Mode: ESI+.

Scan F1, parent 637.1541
319.080   68 C16H15O7+ / 301.069   788 C16H13O6+ / 259.059   999 C14H11O5+ / 217.048   29 / 195.028   108 C9H7O5+ / 193.049   123 C10H9O4+ / 191.070   34 / 153.018   53 C7H5O4+ / 151.038   534 C8H7O3+ / 127.039   138 C6H7O3+ / 125.060   31.
What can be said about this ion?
Best ion formula, uncertain: C32H29O14+. Elutes at 1446 s.

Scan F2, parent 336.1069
319.079   64 C16H15O7+ (loss of NH3) / 301.070   582 C16H13O6+ (loss of H2O + NH3) / 259.059   999 C14H11O5+ (loss of C2H7NO2) / 217.048   24 / 195.028   89 C9H7O5+ / 193.049   98 C10H9O4+ / 191.070   43 C11H11O3+ / 153.018   47 C7H5O4+ / 151.039   458 C8H7O3+ / 127.039   110 C6H7O3+ / 125.060   23 / 111.007   21.
Which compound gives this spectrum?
[M+NH4]+ of C16H14O7, probably SEK-4b, Cc1cc(O)cc2c1C(=O)CC(O)(Cc1cc(O)cc(=O)o1)O2. Likely class: Benzopyrans. Elutes at 1446 s.
Structure candidates for C16H14O7 [M+NH4]+, most likely first: 71% SEK-4b, Cc1cc(O)cc2c1C(=O)CC(O)(Cc1cc(O)cc(=O)o1)O2; 4% CC1(O)CC(=O)c2c(Cc3cc(O)cc(=O)o3)cc(O)cc2O1; 25% not listed

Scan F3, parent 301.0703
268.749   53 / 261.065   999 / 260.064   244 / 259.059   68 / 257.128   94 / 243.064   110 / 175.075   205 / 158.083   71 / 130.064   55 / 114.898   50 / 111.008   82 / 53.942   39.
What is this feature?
The ion is C16H13O6+. Possibly formed in the source. Much of the strong signal is not assigned to this ion. Elutes at 1447 s.

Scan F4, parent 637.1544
319.080   84 C16H15O7+ / 301.070   808 C16H13O6+ / 259.059   999 C14H11O5+ / 217.048   39 / 195.028   126 C9H7O5+ / 193.049   124 C10H9O4+ / 191.069   33 / 153.018   48 C7H5O4+ / 151.038   575 C8H7O3+ / 127.039   118 C6H7O3+ / 125.059   24.
What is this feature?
Best ion formula, uncertain: C32H29O14+. Elutes at 1447 s.

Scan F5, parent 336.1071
319.080   59 C16H15O7+ (loss of NH3) / 301.070   568 C16H13O6+ (loss of H2O + NH3) / 259.059   999 C14H11O5+ (loss of C2H7NO2) / 217.049   30 / 195.028   82 C9H7O5+ / 193.049   87 C10H9O4+ / 191.070   34 / 153.018   43 C7H5O4+ / 151.039   455 C8H7O3+ / 127.039   121 C6H7O3+ / 125.060   23 / 111.008   23.
What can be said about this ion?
[M+NH4]+ of C16H14O7, probably SEK-4b, Cc1cc(O)cc2c1C(=O)CC(O)(Cc1cc(O)cc(=O)o1)O2. Likely class: Benzopyrans. Elutes at 1447 s.
Structure candidates for C16H14O7 [M+NH4]+, most likely first: 71% SEK-4b, Cc1cc(O)cc2c1C(=O)CC(O)(Cc1cc(O)cc(=O)o1)O2; 4% CC1(O)CC(=O)c2c(Cc3cc(O)cc(=O)o3)cc(O)cc2O1; 25% not listed

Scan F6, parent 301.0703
301.069   102 C16H13O6+ (precursor) / 259.059   999 C14H11O5+ (loss of C2H2O) / 217.049   123 C12H9O4+ (loss of C4H4O2) / 191.069   119.
What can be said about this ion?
The ion is C16H13O6+. A better scan would help confirm this. Elutes at 1448 s.

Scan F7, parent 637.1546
319.080   81 C16H15O7+ / 301.070   819 C16H13O6+ / 259.059   999 C14H11O5+ / 217.048   47 C12H9O4+ / 195.028   109 C9H7O5+ / 193.049   125 C10H9O4+ / 191.070   34 / 153.018   47 C7H5O4+ / 151.039   592 C8H7O3+ / 127.039   125 C6H7O3+ / 125.060   35.
What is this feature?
Best ion formula, uncertain: C32H29O14+. Elutes at 1449 s.

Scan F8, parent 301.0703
301.069   86 C16H13O6+ (precursor) / 259.059   999 C14H11O5+ (loss of C2H2O) / 255.065   31 / 217.049   216 C12H9O4+ (loss of C4H4O2) / 191.069   144.
Which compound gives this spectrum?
The ion is C16H13O6+. A better scan would help confirm this. Elutes at 1450 s.

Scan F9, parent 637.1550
319.080   69 C16H15O7+ / 301.070   787 C16H13O6+ / 259.059   999 C14H11O5+ / 217.050   35 / 195.028   113 C9H7O5+ / 193.049   111 C10H9O4+ / 153.018   46 C7H5O4+ / 151.038   488 C8H7O3+ / 127.039   134 C6H7O3+ / 125.060   26.
What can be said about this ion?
Best ion formula, uncertain: C32H29O14+. Elutes at 1450 s.

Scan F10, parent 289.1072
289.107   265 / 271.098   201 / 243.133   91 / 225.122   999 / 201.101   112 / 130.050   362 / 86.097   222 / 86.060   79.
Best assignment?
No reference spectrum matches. No confident formula. Low-mass fragments fit 130.050 C5H8NO3+, 86.097 C5H12N+, 86.060 C4H8NO+. Commonly read as 86.097 (leucine or isoleucine immonium), though other structures fit. Elutes at 1451 s.

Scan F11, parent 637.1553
319.080   40 C16H15O7+ / 301.070   956 C16H13O6+ / 259.059   999 C14H11O5+ / 217.050   72 C12H9O4+ / 195.029   107 C9H7O5+ / 193.049   131 C10H9O4+ / 191.070   23 / 153.018   34 / 151.039   610 C8H7O3+ / 127.039   141 C6H7O3+.
Annotation?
Best ion formula, uncertain: C32H29O14+. Elutes at 1452 s.

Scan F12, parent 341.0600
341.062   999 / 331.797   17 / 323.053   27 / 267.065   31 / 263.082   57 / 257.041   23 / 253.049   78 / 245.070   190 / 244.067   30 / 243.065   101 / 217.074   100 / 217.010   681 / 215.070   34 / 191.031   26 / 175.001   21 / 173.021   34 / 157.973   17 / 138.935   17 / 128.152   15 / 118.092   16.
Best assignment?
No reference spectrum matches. Ranked ion formulas (unconfirmed): C12H18N2NaO4S2+ (78% of fragment height). Elutes at 1459 s.

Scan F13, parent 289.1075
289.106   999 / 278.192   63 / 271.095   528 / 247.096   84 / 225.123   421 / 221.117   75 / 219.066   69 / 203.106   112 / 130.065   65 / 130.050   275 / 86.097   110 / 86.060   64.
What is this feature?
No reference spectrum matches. No confident formula. Neutral losses: H2O to 271.095, C2H2O to 247.096, C3H2O3 to 203.106. Low-mass fragments fit 130.065 C9H8N+, 130.050 C5H8NO3+, 86.097 C5H12N+, 86.060 C4H8NO+. Commonly read as 86.097 (leucine or isoleucine immonium), though other structures fit. Elutes at 1461 s.

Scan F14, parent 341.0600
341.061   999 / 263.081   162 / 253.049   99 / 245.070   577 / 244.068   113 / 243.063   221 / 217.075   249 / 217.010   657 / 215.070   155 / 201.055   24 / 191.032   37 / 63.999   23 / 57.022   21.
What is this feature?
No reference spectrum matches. Ranked ion formulas (unconfirmed): C12H18N2NaO4S2+ (94% of fragment height). Elutes at 1462 s.

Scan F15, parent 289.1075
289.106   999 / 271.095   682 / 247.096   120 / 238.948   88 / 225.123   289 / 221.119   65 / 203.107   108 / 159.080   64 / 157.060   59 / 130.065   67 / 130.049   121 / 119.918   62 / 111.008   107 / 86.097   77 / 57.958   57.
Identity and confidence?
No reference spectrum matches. No confident formula. Neutral losses: H2O to 271.095, C2H2O to 247.096, C3H2O3 to 203.107. Low-mass fragments fit 157.060 C6H9N2O3+, 130.065 C9H8N+, 130.049 C5H8NO3+, 111.008 C5H3O3+, 86.097 C5H12N+. Elutes at 1463 s.

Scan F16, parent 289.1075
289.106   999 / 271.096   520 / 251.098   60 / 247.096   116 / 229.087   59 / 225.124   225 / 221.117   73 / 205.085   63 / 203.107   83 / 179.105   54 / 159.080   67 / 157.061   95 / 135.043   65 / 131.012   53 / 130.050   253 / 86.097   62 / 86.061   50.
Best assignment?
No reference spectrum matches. No confident formula. Neutral losses: H2O to 271.096, C2H2O to 247.096, C2H4O2 to 229.087, C3H2O3 to 203.107. Low-mass fragments fit 130.050 C5H8NO3+, 86.097 C5H12N+. Elutes at 1464 s.

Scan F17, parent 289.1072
289.106   999 C16H17O5+ (precursor) / 271.095   501 C16H15O4+ (loss of H2O) / 247.096   204 C14H15O4+ (loss of C2H2O) / 229.085   48 C14H13O3+ (loss of C2H4O2) / 225.123   244 / 221.117   77 / 203.106   203 C13H15O2+ (loss of C3H2O3) / 194.227   54 / 157.060   175 / 135.043   64 C8H7O2+ / 130.050   73 / 129.926   55 / 111.008   91 C5H3O3+ / 100.852   45 / 61.972   44.
What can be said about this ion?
Best ion formula, uncertain: C16H17O5+. Elutes at 1467 s.

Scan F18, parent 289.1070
289.106   999 C16H17O5+ (precursor) / 271.096   521 C16H15O4+ (loss of H2O) / 247.096   101 C14H15O4+ (loss of C2H2O) / 245.082   66 / 243.108   52 / 225.123   313 / 219.099   52 / 205.086   60 C12H13O3+ (loss of C4H4O2) / 203.106   111 C13H15O2+ (loss of C3H2O3) / 201.090   67 C13H13O2+ (loss of C3H4O3) / 175.111   61 C12H15O+ / 159.080   84 C11H11O+ / 157.061   98 / 130.050   90 / 111.008   71 C5H3O3+ / 79.041   43 / 68.965   43.
Identity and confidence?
Best ion formula, uncertain: C16H17O5+. Elutes at 1468 s.

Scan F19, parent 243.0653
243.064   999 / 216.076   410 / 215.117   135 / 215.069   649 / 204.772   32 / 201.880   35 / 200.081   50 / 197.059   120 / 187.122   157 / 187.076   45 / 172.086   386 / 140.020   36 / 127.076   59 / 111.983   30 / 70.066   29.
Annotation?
The ion is C14H11O4+. This ion alone may not settle the call. Elutes at 1469 s.

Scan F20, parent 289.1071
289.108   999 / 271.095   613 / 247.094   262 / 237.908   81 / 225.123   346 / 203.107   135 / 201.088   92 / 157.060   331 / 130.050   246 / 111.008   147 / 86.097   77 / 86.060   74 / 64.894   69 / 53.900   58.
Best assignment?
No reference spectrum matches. No confident formula. Neutral losses: H2O to 271.095, C3H2O3 to 203.107. Low-mass fragments fit 157.060 C6H9N2O3+, 130.050 C5H8NO3+, 111.008 C5H3O3+, 86.097 C5H12N+, 86.060 C4H8NO+. Elutes at 1470 s.

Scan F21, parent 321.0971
261.075   196 C14H13O5+ (loss of C2H4O2) / 243.064   999 C14H11O4+ (loss of C2H6O3) / 237.075   25 / 225.053   21 / 215.069   528 C13H11O3+ / 208.096   22 / 201.054   84 C12H9O3+ / 197.059   50 C13H9O2+ / 187.075   24 / 173.059   35 / 128.107   138.
Annotation?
C16H17O7+; most likely C16H16O7 as [M+H]+. No structure assigned. Elutes at 1470 s.

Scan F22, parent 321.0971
261.075   218 C14H13O5+ (loss of C2H4O2) / 245.043   29 / 243.064   999 C14H11O4+ (loss of C2H6O3) / 237.075   27 / 225.054   33 / 215.069   526 C13H11O3+ / 208.095   46 / 201.054   110 C12H9O3+ / 197.059   41 C13H9O2+ / 187.075   20 / 173.059   41 C11H9O2+ / 128.107   267 / 86.097   23.
Which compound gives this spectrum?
C16H17O7+; most likely C16H16O7 as [M+H]+. No structure assigned. Elutes at 1472 s.

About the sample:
Organism or sample type: Streptomyces coelicolor
Acquired on: Diones UltiMate 3000
Preparation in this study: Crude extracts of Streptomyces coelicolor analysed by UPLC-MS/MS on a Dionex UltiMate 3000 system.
Project: Streptomyces data August 2019
Keywords: Streptomyces
